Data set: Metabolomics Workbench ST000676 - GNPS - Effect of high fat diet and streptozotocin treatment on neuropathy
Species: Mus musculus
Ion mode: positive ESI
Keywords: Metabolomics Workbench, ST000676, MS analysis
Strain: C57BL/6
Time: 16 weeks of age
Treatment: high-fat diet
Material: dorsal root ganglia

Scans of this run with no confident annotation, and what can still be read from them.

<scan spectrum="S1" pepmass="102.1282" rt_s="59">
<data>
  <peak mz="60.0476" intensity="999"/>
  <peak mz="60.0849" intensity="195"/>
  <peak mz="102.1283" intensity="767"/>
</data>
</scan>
Ion formula probably C6H16N+.

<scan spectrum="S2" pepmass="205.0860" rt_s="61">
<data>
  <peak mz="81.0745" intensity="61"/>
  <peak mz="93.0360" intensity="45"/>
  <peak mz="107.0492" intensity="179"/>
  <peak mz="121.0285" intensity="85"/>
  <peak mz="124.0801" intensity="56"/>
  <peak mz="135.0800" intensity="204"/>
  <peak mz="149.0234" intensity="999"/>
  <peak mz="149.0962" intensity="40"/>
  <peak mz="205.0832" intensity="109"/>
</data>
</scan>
Assigned ions: 149.0234 C8H5O3+, 135.0800 C9H11O+. Ion formula probably C12H13O3+. Confidence 0.56.

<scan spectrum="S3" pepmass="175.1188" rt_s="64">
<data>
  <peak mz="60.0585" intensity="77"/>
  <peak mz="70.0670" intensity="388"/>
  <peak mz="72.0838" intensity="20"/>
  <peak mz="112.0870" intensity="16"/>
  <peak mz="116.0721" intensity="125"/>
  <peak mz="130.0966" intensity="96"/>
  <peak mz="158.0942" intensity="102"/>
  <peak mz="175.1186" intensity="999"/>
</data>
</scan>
The ion is C6H15N4O2+. A better scan would help confirm this.

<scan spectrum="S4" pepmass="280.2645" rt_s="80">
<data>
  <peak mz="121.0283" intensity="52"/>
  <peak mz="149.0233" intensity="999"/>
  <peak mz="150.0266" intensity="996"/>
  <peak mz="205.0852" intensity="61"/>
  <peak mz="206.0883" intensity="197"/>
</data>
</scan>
Ion formula probably C18H34NO+. This ion alone may not settle the call. Some main peaks are unassigned, so the spectrum may be mixed.

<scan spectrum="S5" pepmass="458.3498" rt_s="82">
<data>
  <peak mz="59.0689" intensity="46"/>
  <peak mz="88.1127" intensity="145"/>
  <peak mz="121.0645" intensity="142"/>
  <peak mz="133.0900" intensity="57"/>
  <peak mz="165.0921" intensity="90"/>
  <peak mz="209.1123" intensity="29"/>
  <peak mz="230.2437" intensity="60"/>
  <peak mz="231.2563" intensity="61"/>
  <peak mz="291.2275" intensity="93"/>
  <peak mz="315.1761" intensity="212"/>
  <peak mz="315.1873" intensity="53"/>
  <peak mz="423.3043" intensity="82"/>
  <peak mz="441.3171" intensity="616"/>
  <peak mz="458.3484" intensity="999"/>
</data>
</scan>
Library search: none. Formula: undetermined. By mass alone: 165.0921 C10H13O2+, 88.1127 C5H14N+.

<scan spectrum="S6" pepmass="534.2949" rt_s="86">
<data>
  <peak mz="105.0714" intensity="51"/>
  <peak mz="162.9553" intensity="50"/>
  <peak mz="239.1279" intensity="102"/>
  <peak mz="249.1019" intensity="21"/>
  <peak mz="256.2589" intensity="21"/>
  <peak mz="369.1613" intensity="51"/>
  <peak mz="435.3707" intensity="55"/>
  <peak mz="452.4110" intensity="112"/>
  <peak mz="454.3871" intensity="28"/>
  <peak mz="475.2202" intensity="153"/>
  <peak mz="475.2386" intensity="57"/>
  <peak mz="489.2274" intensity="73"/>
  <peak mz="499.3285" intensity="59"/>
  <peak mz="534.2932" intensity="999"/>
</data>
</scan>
Ion formula probably C24H50KNO7P+. A better scan would help confirm this.

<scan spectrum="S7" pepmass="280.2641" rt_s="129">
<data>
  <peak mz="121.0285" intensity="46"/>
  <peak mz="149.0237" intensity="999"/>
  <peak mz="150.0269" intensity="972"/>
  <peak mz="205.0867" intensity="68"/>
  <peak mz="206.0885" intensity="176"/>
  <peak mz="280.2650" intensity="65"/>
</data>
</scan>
Ion formula probably C18H34NO+. This ion alone may not settle the call. Some main peaks are unassigned, so the spectrum may be mixed.

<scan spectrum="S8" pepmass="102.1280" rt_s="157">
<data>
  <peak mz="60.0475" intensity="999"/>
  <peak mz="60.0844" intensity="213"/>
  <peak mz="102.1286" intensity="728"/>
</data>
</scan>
Ion formula probably C6H16N+.
